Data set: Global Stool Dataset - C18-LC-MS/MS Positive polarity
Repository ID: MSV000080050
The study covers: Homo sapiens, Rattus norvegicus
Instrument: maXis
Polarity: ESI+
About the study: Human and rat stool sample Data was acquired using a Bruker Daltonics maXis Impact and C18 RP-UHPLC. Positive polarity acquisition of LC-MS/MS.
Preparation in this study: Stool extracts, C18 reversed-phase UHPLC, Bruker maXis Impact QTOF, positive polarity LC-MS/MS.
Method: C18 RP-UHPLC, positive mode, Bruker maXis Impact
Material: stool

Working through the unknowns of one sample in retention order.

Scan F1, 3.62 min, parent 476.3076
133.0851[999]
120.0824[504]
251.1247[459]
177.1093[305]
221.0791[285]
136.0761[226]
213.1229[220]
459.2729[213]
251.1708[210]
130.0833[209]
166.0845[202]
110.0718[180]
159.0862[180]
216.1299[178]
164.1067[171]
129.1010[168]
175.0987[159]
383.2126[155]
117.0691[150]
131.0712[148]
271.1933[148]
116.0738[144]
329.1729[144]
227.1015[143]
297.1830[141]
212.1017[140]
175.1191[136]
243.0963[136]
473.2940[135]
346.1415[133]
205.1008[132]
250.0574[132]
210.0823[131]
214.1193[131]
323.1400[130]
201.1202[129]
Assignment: Best ion formula, uncertain: C20H46NO11+. This scan alone may not settle the call.

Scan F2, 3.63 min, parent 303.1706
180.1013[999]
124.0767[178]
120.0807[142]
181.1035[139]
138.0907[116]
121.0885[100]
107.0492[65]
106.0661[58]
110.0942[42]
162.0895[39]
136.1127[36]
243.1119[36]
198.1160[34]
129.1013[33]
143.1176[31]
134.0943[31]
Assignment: Best ion formula, uncertain: C17H23N2O3+. This scan alone may not settle the call.

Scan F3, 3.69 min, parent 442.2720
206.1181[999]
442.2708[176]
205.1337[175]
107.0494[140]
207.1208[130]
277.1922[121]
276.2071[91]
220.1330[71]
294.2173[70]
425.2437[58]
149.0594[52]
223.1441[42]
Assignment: C25H36N3O4+; most likely C25H35N3O4 as [M+H]+. No structure assigned. Class: Phenols. (p = 0.88).
Possible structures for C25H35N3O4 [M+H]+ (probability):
  NCCCCN(CCCNC(=O)CCc1ccc(O)cc1)C(=O)CCc1ccc(O)cc1 (in silico), p=0.11
  O=C(CCc1ccc(O)cc1)NCCCCNCCCNC(=O)CCc1ccc(O)cc1 (in silico), p=0.05
  other, p=0.84

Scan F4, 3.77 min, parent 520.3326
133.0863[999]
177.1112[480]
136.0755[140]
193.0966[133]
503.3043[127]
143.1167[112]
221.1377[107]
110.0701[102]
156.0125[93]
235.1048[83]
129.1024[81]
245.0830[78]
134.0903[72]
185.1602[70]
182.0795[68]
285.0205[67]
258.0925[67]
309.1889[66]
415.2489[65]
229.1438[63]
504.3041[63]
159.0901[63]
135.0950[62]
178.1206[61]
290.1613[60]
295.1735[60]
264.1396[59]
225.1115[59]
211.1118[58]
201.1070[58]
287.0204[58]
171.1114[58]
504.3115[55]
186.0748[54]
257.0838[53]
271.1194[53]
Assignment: Mass differences fit NH3 to 503.3043. [M+NH4]+ of C22H46O12, probably undecaethylene glycol, OCCOCCOCCOCCOCCOCCOCCOCCOCCOCCOCCO. This scan alone may not settle the call. (p = 0.79).
Possible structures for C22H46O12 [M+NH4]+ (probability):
  undecaethylene glycol, OCCOCCOCCOCCOCCOCCOCCOCCOCCOCCOCCO, p=0.79
  CCOC(O)COCCOCCOCCOCCOCCOCCOCCOCCOCCO, p=0.03
  other, p=0.18

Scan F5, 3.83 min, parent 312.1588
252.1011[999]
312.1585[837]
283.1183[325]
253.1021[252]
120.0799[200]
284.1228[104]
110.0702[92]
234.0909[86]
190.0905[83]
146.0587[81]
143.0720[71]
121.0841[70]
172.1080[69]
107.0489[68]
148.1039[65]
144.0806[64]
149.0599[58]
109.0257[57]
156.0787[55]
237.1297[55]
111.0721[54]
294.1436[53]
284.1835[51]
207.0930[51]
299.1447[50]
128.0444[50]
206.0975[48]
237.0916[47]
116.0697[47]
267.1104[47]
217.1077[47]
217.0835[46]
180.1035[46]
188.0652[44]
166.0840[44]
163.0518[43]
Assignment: Best ion formula, uncertain: C17H23NNaO3+. (p = 0.63)

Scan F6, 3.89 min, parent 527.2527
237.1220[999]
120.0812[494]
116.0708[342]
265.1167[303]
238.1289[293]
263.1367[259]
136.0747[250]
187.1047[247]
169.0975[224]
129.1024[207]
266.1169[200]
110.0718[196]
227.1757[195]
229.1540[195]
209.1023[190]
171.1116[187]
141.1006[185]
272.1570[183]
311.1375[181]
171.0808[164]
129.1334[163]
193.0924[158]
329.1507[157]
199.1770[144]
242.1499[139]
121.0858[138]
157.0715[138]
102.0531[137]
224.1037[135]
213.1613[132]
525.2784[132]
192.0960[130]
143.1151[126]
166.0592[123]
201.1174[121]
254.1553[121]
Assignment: Best ion formula, uncertain: C27H35N4O7+. (p = 0.52)

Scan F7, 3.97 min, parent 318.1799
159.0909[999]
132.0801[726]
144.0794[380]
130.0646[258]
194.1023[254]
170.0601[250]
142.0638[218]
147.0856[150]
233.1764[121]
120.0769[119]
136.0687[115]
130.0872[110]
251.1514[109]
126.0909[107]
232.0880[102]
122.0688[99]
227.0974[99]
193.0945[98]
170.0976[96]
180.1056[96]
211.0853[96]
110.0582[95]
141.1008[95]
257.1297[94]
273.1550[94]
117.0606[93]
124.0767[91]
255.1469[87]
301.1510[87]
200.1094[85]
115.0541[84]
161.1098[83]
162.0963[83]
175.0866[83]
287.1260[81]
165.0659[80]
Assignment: By mass alone: 130.0872 C6H12NO2+, 124.0767 C7H10NO+, 115.0541 C9H7+.

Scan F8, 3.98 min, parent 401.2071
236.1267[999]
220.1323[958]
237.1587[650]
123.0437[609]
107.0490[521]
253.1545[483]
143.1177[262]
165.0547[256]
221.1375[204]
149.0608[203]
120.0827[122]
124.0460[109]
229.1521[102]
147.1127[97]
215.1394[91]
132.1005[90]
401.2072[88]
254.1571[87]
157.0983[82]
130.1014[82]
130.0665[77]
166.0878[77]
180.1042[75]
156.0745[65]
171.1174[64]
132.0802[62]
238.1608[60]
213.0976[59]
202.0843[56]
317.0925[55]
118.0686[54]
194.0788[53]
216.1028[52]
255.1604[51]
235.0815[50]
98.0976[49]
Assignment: C22H29N2O5+; most likely C22H28N2O5 as [M+H]+. No structure assigned. (p = 0.94).
Possible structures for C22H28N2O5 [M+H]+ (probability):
  O=C(CCc1ccc(O)cc1)NCCCCNC(=O)CCc1ccc(O)c(O)c1 (in silico), p=0.22
  other, p=0.78

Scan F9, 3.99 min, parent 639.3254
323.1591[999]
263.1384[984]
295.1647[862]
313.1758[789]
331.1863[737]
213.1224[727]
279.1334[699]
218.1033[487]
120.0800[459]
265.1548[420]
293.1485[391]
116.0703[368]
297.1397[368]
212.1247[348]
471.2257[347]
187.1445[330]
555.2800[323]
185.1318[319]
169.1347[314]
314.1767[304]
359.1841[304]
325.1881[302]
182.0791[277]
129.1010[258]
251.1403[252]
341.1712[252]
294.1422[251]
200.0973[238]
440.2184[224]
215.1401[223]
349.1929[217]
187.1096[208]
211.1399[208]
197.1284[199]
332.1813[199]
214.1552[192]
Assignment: C30H47N4O11+; most likely C30H46N4O11 as [M+H]+. No structure assigned. This scan alone may not settle the call. (p = 0.84).
Possible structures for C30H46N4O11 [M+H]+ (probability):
  CC(C)CC(NC(=O)C(NCC(=O)C(O)C(O)C(O)CO)C(C)O)C(=O)NC(Cc1ccccc1)C(=O)N1CCCC1C(=O)O (in silico), p=0.15
  other, p=0.85

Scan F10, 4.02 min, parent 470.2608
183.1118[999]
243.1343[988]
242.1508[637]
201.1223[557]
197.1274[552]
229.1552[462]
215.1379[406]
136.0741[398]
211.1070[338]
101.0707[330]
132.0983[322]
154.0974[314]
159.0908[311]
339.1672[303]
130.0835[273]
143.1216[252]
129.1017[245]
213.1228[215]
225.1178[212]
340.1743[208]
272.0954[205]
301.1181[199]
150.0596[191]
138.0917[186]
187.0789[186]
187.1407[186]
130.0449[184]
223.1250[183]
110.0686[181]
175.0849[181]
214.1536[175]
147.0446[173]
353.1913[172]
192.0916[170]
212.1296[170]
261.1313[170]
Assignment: Best ion formula, uncertain: C21H36N5O7+. This scan alone may not settle the call. (p = 0.54)

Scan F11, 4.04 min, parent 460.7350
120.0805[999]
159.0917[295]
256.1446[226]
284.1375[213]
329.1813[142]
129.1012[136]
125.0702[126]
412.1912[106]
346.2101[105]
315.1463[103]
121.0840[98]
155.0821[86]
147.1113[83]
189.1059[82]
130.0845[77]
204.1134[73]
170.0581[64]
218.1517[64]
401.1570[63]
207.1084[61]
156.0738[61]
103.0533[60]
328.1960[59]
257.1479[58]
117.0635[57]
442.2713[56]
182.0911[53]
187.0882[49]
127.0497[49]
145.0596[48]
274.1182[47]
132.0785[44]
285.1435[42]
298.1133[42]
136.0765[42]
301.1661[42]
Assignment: By mass alone: 159.0917 C10H11N2+, 120.0805 C8H10N+. Commonly read as 159.0917 (tryptophan immonium), 120.0805 (phenylalanine immonium), though other structures fit.

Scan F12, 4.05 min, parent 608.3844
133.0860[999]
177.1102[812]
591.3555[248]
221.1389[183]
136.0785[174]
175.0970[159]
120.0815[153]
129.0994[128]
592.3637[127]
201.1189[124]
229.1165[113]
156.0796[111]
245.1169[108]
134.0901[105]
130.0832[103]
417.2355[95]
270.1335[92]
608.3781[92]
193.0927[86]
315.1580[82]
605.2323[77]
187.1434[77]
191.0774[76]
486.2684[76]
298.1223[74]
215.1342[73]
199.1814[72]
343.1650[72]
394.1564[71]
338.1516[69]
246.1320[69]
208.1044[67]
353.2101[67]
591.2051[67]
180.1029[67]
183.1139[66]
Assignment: Mass differences fit NH3 to 591.3555. By mass alone: 120.0815 C8H10N+. Commonly read as 120.0815 (phenylalanine immonium), though other structures fit.

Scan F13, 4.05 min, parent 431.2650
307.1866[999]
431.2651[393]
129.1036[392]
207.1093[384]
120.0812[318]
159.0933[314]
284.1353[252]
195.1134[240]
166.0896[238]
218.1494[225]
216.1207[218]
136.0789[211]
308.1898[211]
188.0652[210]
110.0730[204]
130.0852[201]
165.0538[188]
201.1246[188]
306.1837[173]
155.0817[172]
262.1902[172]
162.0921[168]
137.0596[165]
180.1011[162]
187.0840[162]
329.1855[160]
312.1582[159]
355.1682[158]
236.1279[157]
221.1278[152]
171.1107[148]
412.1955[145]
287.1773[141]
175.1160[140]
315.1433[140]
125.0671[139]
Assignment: By mass alone: 129.1036 C6H13N2O+, 120.0812 C8H10N+. Commonly read as 120.0812 (phenylalanine immonium), though other structures fit.

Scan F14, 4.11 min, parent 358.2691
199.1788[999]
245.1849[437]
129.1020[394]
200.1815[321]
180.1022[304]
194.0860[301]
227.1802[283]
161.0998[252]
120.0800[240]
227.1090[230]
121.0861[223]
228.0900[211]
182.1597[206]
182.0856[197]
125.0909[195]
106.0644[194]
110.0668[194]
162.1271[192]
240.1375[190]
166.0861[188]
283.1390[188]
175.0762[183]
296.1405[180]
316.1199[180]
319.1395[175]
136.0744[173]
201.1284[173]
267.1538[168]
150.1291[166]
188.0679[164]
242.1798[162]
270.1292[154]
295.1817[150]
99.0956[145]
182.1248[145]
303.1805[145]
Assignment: By mass alone: 150.1291 C10H16N+, 121.0861 C5H13O3+.

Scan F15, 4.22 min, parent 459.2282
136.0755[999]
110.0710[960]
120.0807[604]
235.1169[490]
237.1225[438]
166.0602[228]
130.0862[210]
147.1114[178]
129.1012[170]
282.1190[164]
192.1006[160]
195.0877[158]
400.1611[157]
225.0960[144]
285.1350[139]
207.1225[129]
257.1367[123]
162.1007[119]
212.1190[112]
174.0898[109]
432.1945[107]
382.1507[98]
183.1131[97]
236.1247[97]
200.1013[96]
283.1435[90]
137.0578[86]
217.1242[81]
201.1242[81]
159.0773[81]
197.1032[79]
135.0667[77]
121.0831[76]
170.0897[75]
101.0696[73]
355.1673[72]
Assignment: By mass alone: 159.0773 C6H11N2O3+, 120.0807 C8H10N+, 110.0710 C5H8N3+. Commonly read as 120.0807 (phenylalanine immonium), 110.0710 (histidine immonium), though other structures fit.

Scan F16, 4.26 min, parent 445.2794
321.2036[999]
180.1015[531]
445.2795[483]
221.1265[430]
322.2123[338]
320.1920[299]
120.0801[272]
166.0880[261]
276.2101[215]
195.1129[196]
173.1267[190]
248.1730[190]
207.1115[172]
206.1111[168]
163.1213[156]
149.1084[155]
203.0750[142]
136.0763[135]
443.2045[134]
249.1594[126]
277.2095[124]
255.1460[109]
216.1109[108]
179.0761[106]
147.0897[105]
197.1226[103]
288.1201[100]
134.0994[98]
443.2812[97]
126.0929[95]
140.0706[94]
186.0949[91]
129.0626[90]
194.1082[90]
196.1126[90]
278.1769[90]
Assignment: By mass alone: 149.1084 C9H13N2+, 136.0763 C8H10NO+.
